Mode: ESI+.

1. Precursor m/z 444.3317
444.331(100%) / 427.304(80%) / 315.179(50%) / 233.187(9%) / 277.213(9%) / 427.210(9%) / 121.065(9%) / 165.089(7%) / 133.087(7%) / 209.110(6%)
[M+NH4]+ of C24H42O6, probably CC(C)(C)CC(C)(C)c1ccc(OCCOCCOCCOCCOCCO)cc1. Likely class: Benzene and substituted derivatives. Confidence 0.73. Eluted at 74 s.
Structure candidates for C24H42O6 [M+NH4]+, most likely first: CC(C)(C)CC(C)(C)c1ccc(OCCOCCOCCOCCOCCO)cc1: 73% | CCCCCC(C)(C)c1ccc(OCCOCCOCCOCCOCCO)cc1: 5% | something else: 22%
Fragment ions: 121.065 C8H9O+ | 315.179 C16H27O6+ (*c1ccc(OCCOCCOCCOCCOCCO)cc1) | 427.304 C24H43O6+ (NH3 lost) | 444.331 C24H46NO6+ (precursor)

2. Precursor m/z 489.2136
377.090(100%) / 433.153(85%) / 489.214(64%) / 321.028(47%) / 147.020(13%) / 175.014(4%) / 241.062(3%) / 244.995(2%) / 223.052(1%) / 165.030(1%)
Best ion formula, uncertain: C23H39O7P2+. Another ion of the same compound would help confirm this. Confidence 0.68. Eluted at 127 s.
Fragment ions: 147.020 C5H8O3P+ | 321.028 C11H15O7P2+ (C12H24 lost) | 377.090 C15H23O7P2+ (C8H16 lost) | 433.153 C19H31O7P2+ (C4H8 lost) | 489.214 C23H39O7P2+ (precursor)

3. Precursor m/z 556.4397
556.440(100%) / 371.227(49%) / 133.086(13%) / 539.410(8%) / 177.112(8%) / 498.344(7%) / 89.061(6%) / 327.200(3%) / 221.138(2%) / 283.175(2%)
[M+NH4]+ of C28H58O9; probably Octaethylene glycol monododecyl ether, CCCCCCCCCCCCOCCOCCOCCOCCOCCOCCOCCOCCO or a near isomer. Likely class: Organooxygen compounds. Confidence 0.71. Eluted at 97 s.
Structure candidates for C28H58O9 [M+NH4]+, most likely first: Octaethylene glycol monododecyl ether, CCCCCCCCCCCCOCCOCCOCCOCCOCCOCCOCCOCCO: 71% | something else: 29%
Fragment ions: 89.061 C4H9O2+ | 133.086 C6H13O3+ | 177.112 C8H17O4+ | 221.138 C10H21O5+ | 283.175 C12H27O7+ | 327.200 C14H31O8+ | 371.227 C16H35O9+ (C12H27N lost) | 556.440 C28H62NO9+ (precursor)

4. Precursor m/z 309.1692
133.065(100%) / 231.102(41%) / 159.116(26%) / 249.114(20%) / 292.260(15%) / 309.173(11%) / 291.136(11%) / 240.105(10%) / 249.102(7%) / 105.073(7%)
Best ion formula, uncertain: C17H25O5+. A better scan would help confirm this. Confidence 0.73. Eluted at 76 s.
Fragment ions: 133.065 C9H9O+ (C8H16O4 lost) | 159.116 C12H15+ (C5H10O5 lost) | 231.102 C14H15O3+ (C3H10O2 lost) | 249.114 C14H17O4+ (C3H8O lost) | 309.173 C17H25O5+ (precursor)

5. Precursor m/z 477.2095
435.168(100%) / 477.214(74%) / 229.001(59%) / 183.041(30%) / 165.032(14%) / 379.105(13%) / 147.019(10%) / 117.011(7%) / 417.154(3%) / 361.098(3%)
Best ion formula, uncertain: C22H39O7P2+. Likely class: Benzene and substituted derivatives. Confidence 0.74. Eluted at 107 s.
Fragment ions: 147.019 C5H8O3P+ | 165.032 C5H10O4P+ | 229.001 C5H11O6P2+ | 379.105 C15H25O7P2+ (C7H14 lost) | 435.168 C19H33O7P2+ (C3H6 lost) | 477.214 C22H39O7P2+ (precursor)

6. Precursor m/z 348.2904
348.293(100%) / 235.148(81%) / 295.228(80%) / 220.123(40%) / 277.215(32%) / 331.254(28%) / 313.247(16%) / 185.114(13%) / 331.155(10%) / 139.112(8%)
Best ion formula, uncertain: C22H38NO2+. A better scan would help confirm this. Eluted at 119 s.

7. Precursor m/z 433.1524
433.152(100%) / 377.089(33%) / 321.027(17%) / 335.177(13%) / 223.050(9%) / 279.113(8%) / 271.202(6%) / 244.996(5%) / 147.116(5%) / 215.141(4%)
Losses from the precursor: H3PO4 to 335.177. Tentative formulas, best first: C24H27NaO4P+ (91% of fragment height). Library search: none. Eluted at 130 s.

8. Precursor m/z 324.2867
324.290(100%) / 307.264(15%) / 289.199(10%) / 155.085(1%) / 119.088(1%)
Best ion formula, uncertain: C20H38NO2+. Confidence 0.86. Eluted at 132 s.
Fragment ions: 307.264 C20H35O2+ (NH3 lost) | 324.290 C20H38NO2+ (precursor)

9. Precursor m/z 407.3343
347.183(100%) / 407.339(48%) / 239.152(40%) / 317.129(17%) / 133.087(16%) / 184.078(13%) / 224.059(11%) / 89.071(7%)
Best ion formula, uncertain: C22H47O6+. A better scan would help confirm this. Some main peaks are unassigned, so the spectrum may be mixed. Eluted at 104 s.

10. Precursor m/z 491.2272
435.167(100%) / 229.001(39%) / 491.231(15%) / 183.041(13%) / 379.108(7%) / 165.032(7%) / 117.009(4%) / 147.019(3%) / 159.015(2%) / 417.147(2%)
Best ion formula, uncertain: C23H41O7P2+. Likely class: Benzene and substituted derivatives. Confidence 0.59. Eluted at 119 s.
Fragment ions: 165.032 C5H10O4P+ | 229.001 C5H11O6P2+ | 379.108 C15H25O7P2+ (C8H16 lost) | 435.167 C19H33O7P2+ (C4H8 lost) | 491.231 C23H41O7P2+ (precursor)

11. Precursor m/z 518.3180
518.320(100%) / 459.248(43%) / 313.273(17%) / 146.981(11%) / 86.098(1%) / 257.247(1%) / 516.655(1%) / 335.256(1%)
Tentatively the lipid LPC 16:0 (C24H50NO7P, [M+Na]+). Confidence 0.64. Eluted at 89 s.
Fragment ions: 146.981 C2H5NaO4P+ | 313.273 C19H37O3+ | 459.248 C21H41NaO7P+ (C3H9N lost) | 518.320 C24H50NNaO7P+ (precursor)

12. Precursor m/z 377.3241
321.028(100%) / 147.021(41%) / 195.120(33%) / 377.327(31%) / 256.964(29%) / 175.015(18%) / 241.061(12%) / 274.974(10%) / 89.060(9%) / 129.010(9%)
Best ion formula, uncertain: C21H45O5+. Eluted at 132 s.

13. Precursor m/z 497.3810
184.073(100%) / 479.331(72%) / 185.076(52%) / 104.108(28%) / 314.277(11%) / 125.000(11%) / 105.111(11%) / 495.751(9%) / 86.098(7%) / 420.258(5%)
Fragments with one fitting formula: 104.108 C5H14NO+, 86.098 C5H12N+. No formula scored well. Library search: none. Eluted at 94 s.

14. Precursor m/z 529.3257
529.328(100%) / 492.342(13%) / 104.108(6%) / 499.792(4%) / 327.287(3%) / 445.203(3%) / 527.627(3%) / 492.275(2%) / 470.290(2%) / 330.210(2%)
Best ion formula, uncertain: C26H51NaO7P+. Another ion of the same compound would help confirm this. Eluted at 120 s.

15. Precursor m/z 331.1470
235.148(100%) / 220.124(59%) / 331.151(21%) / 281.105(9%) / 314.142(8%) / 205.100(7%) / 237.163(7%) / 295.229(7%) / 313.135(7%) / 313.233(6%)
Tentative formulas, best first: C18H23N2O2S+ (63% of fragment height). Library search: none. Eluted at 117 s.

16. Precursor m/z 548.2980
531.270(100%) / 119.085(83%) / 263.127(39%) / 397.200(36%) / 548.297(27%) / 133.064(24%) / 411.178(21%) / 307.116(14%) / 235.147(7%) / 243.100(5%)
Likely formula C33H38O6 ([M+NH4]+, ion C33H42NO6+). Confidence 0.89. Eluted at 131 s.
Fragment ions: 119.085 C9H11+ | 133.064 C9H9O+ | 235.147 C18H19+ | 243.100 C15H15O3+ | 263.127 C15H19O4+ | 307.116 C16H19O6+ | 397.200 C24H29O5+ (C9H13NO lost) | 411.178 C24H27O6+ (C9H15N lost) | 531.270 C33H39O6+ (NH3 lost) | 548.297 C33H42NO6+ (precursor)

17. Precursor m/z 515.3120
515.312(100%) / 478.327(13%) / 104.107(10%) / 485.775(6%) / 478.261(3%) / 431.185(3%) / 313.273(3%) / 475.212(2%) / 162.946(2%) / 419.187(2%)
Fragments with one fitting formula: 104.107 C5H14NO+. No formula scored well. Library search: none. Eluted at 97 s.

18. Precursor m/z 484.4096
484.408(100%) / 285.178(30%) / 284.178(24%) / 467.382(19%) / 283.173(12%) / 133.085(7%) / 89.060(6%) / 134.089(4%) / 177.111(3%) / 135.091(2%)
Losses from the precursor: NH3 to 467.382. Fragments with one fitting formula: 89.060 C4H9O2+. No formula scored well. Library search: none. Eluted at 124 s.

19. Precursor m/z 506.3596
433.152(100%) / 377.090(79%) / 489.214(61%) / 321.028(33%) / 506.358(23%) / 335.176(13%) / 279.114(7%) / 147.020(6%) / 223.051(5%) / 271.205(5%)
Best ion formula, uncertain: C26H53NO6P+. Some main peaks are unassigned, so the spectrum may be mixed. Eluted at 125 s.

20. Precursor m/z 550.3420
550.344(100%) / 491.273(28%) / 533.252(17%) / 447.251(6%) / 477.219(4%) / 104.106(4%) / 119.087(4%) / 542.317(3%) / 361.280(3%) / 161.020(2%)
Losses from the precursor: C3H9N to 491.273. Fragments with one fitting formula: 119.087 C9H11+, 104.106 C5H14NO+. No formula scored well. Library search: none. Eluted at 77 s.

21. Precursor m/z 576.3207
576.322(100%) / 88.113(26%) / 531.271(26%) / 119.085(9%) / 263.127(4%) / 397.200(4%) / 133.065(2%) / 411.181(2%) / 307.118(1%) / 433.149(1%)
Fragments with one fitting formula: 119.085 C9H11+, 88.113 C5H14N+. No formula scored well. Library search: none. Eluted at 127 s.

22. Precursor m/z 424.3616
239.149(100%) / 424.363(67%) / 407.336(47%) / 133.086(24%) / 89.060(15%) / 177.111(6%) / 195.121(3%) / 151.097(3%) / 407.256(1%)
[M+NH4]+ of C22H46O6; probably Laureth-5, CCCCCCCCCCCCOCCOCCOCCOCCOCCO or a near isomer. Likely class: Organooxygen compounds. Confidence 0.78. Eluted at 107 s.
Structure candidates for C22H46O6 [M+NH4]+, most likely first: Laureth-5, CCCCCCCCCCCCOCCOCCOCCOCCOCCO: 78% | CCCCCCCCCCC(C)OCCOCCOCCOCCOCCO: 4% | something else: 18%
Fragment ions: 239.149 C10H23O6+ (C12H27N lost) | 407.336 C22H47O6+ (NH3 lost) | 424.363 C22H50NO6+ (precursor)

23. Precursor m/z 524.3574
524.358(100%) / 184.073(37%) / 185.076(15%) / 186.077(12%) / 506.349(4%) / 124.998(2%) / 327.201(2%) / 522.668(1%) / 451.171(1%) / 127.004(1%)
Best ion formula, uncertain: C26H53NO7P+. What was isolated is the M+2 isotope of that ion. Confidence 0.80. Eluted at 97 s.

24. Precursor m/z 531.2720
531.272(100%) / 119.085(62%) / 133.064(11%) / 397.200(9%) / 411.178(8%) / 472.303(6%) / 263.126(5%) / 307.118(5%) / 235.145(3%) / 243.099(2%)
Best ion formula, uncertain: C33H39O6+. Another ion of the same compound would help confirm this. Confidence 0.88. Eluted at 130 s.
Fragment ions: 119.085 C9H11+ | 133.064 C9H9O+ | 263.126 C15H19O4+ | 307.118 C16H19O6+ | 397.200 C24H29O5+ (C9H10O lost) | 411.178 C24H27O6+ (C9H12 lost) | 531.272 C33H39O6+ (precursor)

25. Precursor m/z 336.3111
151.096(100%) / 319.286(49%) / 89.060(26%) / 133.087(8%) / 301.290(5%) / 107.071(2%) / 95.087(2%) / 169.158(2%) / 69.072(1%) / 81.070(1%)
[M+NH4]+ of C18H38O4; a weak lead is Triethylene Glycol Monododecyl Ether, CCCCCCCCCCCCOCCOCCOCCO or something close to it. Likely class: Organooxygen compounds. A better scan would help confirm this. Confidence 0.62. Eluted at 114 s.
Structure candidates for C18H38O4 [M+NH4]+, most likely first: Triethylene Glycol Monododecyl Ether, CCCCCCCCCCCCOCCOCCOCCO: 62% | 2-[2-[2-(10-methylundecoxy)ethoxy]ethoxy]ethanol, CC(C)CCCCCCCCCOCCOCCOCCO: 5% | 2-[2-[2-(3-methylundecoxy)ethoxy]ethoxy]ethanol, CCCCCCCCC(C)CCOCCOCCOCCO: 4% | 2-[2-[2-(9-methylundecoxy)ethoxy]ethoxy]ethanol, CCC(C)CCCCCCCCOCCOCCOCCO: 3% | something else: 26%
Fragment ions: 151.096 C6H15O4+ (C12H27N lost) | 319.286 C18H39O4+ (NH3 lost)

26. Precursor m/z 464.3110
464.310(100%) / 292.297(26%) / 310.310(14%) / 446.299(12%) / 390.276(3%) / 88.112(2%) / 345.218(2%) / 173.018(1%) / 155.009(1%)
Ion formula C23H47NO6P+; adduct and structure open. A better scan would help confirm this. Eluted at 130 s.

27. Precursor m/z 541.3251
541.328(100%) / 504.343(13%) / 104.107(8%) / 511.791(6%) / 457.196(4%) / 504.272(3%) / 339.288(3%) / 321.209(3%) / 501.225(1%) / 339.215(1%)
Fragments with one fitting formula: 104.107 C5H14NO+. No formula scored well. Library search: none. Eluted at 110 s.

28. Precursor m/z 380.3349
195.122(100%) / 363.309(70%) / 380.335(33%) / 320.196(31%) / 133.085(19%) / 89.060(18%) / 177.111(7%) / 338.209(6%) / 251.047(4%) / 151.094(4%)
[M+NH4]+ of C20H42O5; probably 3,6,9,12-Tetraoxatetracosan-1-ol, CCCCCCCCCCCCOCCOCCOCCOCCO or a near isomer. Likely class: Organooxygen compounds. Confidence 0.78. Eluted at 112 s.
Structure candidates for C20H42O5 [M+NH4]+, most likely first: 3,6,9,12-Tetraoxatetracosan-1-ol, CCCCCCCCCCCCOCCOCCOCCOCCO: 78% | 2-[2-[2-[2-(3-methylundecoxy)ethoxy]ethoxy]ethoxy]ethanol, CCCCCCCCC(C)CCOCCOCCOCCOCCO: 4% | something else: 18%
Fragment ions: 195.122 C8H19O5+ (C12H27N lost) | 363.309 C20H43O5+ (NH3 lost) | 380.335 C20H46NO5+ (precursor)

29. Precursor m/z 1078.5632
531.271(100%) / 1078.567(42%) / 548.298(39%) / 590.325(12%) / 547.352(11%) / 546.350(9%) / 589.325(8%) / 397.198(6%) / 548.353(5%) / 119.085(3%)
Best ion formula, uncertain: C66H80NO12+. Another ion of the same compound would help confirm this. Some main peaks are unassigned, so the spectrum may be mixed. Eluted at 131 s.

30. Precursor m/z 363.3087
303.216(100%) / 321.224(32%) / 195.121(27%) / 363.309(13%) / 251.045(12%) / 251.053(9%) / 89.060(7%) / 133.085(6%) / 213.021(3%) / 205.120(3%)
Likely formula C20H42O5 ([M+H]+, ion C20H43O5+). Some main peaks are unassigned, so the spectrum may be mixed. Eluted at 111 s.

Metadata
Organism or sample type: Rattus norvegicus
Feeding state: Fast
Genotype: low capacity runner
Material: plasma
Time: 52 weeks of diet
Method: reversed phase LC-QTOF
Treatment: caloric restriction 40%
Data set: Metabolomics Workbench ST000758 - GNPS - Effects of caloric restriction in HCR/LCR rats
